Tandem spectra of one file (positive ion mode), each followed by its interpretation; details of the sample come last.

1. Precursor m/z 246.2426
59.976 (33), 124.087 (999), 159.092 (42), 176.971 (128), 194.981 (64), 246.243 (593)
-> Best ion formula, uncertain: C14H32NO2+. Observed at 5.4 min.

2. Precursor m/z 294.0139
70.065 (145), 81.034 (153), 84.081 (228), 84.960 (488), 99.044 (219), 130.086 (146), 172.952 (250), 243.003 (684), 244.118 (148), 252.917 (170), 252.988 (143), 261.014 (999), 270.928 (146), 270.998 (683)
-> Small ions: 84.081 C5H10N+, 81.034 C5H5O+, 70.065 C4H8N+. No formula scored well. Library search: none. Observed at 0.3 min.

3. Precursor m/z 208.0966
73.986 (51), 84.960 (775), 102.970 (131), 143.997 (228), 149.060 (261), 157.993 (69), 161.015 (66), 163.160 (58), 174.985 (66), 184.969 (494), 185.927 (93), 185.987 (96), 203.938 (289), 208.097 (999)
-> Ion formula C11H14NO3+; adduct and structure open. Another ion of the same compound would help confirm this. Much of the strong signal is not assigned to this ion. Observed at 1.2 min.

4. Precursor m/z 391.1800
57.070 (94, C4H9+), 71.086 (134, C5H11+), 118.086 (110, C5H12NO2+), 128.071 (402, C6H10NO2+), 149.023 (999, C8H5O3+), 167.034 (131, C8H7O4+), 173.092 (134, C7H13N2O3+), 191.102 (241, C7H15N2O4+), 320.145 (62, C12H22N3O7+ (loss of C3H5NO)), 391.178 (106, C15H27N4O8+ (precursor))
-> C15H27N4O8+; most likely C15H26N4O8 as [M+H]+. No structure assigned. This scan alone may not settle the call. (p = 0.76). Observed at 0.3 min.
Structure candidates for C15H26N4O8 [M+H]+, most likely first: alanyl-gamma-glutamyl-meso-diaminopimelic acid, CC(N)C(=O)NC(CCC(=O)NC(CCCC(N)C(=O)O)C(=O)O)C(=O)O: 0.40; CC(N)C(=O)NC(CCC(=O)O)C(=O)NC(CCCC(N)C(=O)O)C(=O)O: 0.03; other: 0.57

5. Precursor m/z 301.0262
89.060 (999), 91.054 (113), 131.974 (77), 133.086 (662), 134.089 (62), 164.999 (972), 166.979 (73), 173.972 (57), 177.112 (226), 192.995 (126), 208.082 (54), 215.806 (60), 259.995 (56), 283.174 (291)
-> Small ions: 91.054 C7H7+, 89.060 C4H9O2+. No formula scored well. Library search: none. Observed at 1.5 min.

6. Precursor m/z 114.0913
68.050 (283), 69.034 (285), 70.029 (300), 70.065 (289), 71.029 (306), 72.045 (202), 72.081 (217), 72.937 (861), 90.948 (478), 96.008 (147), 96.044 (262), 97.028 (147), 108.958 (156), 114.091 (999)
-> C6H12NO+; most likely C6H11NO as [M+H]+. No structure assigned. Observed at 0.3 min.

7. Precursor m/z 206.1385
58.066 (127, C3H8N+), 74.024 (112, C2H4NO2+), 76.076 (999, C3H10NO+), 102.055 (284, C4H8NO2+), 116.052 (31), 120.081 (617, C8H10N+ (loss of CH10O4)), 166.086 (130), 170.118 (169, C9H16NO2+ (loss of 2 H2O)), 188.128 (349, C9H18NO3+ (loss of H2O)), 206.140 (607, C9H20NO4+ (precursor))
-> Likely Dexpanthenol, CC(C)(CO)C(O)C(=O)NCCCO or a close isomer (C9H19NO4, [M+H]+). Likely class: Fatty Acyls. (p = 0.85). Observed at 0.5 min.
Structure candidates for C9H19NO4 [M+H]+, most likely first: Dexpanthenol, CC(C)(CO)C(O)C(=O)NCCCO: 0.43; other: 0.57

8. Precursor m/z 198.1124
74.097 (196, C4H12N+), 98.060 (258, C5H8NO+), 101.060 (264, C5H9O2+ (loss of C5H7NO)), 106.992 (270), 125.003 (590), 126.955 (205), 138.091 (62, C8H12NO+ (loss of C2H4O2)), 144.966 (192), 147.990 (73), 158.003 (278), 162.091 (294, C10H12NO+ (loss of 2 H2O)), 174.985 (177), 176.013 (178), 180.102 (999, C10H14NO2+ (loss of H2O))
-> C10H16NO3+; most likely C10H15NO3 as [M+H]+. No structure assigned. (p = 0.78). Observed at 2.9 min.

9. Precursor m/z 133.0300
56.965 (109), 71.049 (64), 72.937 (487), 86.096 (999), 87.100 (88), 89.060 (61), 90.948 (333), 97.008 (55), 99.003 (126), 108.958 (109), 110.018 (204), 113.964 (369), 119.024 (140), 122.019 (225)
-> Small ions: 71.049 C4H7O+. No formula scored well. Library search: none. Observed at 0.4 min.

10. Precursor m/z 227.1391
70.065 (115, C4H8N+), 84.081 (130, C5H10N+), 113.964 (131), 126.055 (76, C6H8NO2+), 131.974 (76), 163.941 (43), 167.118 (442, C9H15N2O+ (loss of C2H4O2)), 180.102 (38, C10H14NO2+ (loss of CH5NO)), 209.038 (315), 209.094 (87), 209.128 (247, C11H17N2O2+ (loss of H2O)), 210.111 (41), 216.991 (113), 227.139 (999, C11H19N2O3+ (precursor))
-> C11H19N2O3+; most likely C11H18N2O3 as [M+H]+. No structure assigned. (p = 0.79). Observed at 0.4 min.

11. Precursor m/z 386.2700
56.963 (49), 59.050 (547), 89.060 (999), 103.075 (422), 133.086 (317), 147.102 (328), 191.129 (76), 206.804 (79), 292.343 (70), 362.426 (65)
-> Small ions: 147.102 C7H15O3+, 133.086 C6H13O3+, 103.075 C5H11O2+, 89.060 C4H9O2+, 59.050 C3H7O+. No formula scored well. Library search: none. Observed at 3.0 min.

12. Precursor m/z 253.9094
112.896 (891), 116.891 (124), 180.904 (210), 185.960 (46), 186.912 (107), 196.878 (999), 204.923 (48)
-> Likely inorganic or metal-containing ion. (p = 0.65). Observed at 0.2 min.

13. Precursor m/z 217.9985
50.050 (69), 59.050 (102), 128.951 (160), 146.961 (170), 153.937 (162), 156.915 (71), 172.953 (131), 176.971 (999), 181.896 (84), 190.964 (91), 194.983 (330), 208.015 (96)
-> Likely inorganic or metal-containing ion. (p = 0.80). Observed at 5.6 min.

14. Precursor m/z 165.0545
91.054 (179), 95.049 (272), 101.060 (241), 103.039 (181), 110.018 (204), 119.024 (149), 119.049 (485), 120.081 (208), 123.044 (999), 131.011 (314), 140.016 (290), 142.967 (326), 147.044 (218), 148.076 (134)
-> Precursor loses H2O to 147.044, C2H2O to 123.044, CH2O2 to 119.049, C2H2O3 to 91.054. Small ions: 123.044 C7H7O2+, 101.060 C5H9O2+, 95.049 C6H7O+, 91.054 C7H7+. No formula scored well. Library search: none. Observed at 0.4 min.

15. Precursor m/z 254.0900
55.018 (78, C3H3O+), 55.935 (92), 70.065 (999, C4H8N+), 84.081 (80, C5H10N+), 84.960 (87), 151.050 (80, C7H7N2O2+), 176.046 (136, C8H6N3O2+ (loss of CH6N2O2)), 183.911 (153), 194.056 (354, C8H8N3O3+ (loss of CH4N2O)), 211.083 (129, C8H11N4O3+ (loss of HNCO)), 213.923 (475), 231.933 (167), 236.939 (80), 237.062 (279, C9H9N4O4+ (loss of NH3))
-> Best ion formula, uncertain: C9H12N5O4+. (p = 0.83). Observed at 0.5 min.

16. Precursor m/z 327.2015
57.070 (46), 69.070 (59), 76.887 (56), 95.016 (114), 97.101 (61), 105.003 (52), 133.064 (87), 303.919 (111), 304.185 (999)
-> Small ions: 97.101 C7H13+, 69.070 C5H9+. No formula scored well. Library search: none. Observed at 6.6 min.

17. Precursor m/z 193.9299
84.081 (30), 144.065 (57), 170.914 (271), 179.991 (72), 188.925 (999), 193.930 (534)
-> Likely inorganic or metal-containing ion. (p = 0.80). Observed at 0.3 min.

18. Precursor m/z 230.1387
54.039 (59), 83.049 (102, C5H7O+), 101.060 (999, C5H9O2+), 111.044 (69, C6H7O2+), 113.019 (69), 130.086 (295, C6H12NO2+), 218.176 (80), 224.219 (79)
-> C11H20NO4+; most likely C11H19NO4 as [M+H]+. No structure assigned. Likely class: Carboxylic acids and derivatives. (p = 0.79). Observed at 2.7 min.

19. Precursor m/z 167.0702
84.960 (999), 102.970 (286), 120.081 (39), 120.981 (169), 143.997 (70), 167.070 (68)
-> Ion formula C9H11O3+; adduct and structure open. This scan alone may not settle the call. Much of the strong signal is not assigned to this ion. Observed at 0.9 min.

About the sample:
Organism: Homo sapiens
Instrument: Q Exactive
Preparation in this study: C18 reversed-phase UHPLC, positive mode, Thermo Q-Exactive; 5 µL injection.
Time: 12:00
Method: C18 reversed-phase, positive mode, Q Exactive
Data set: SEED - - part 1 Jan 2018
Keywords: SEED, Human
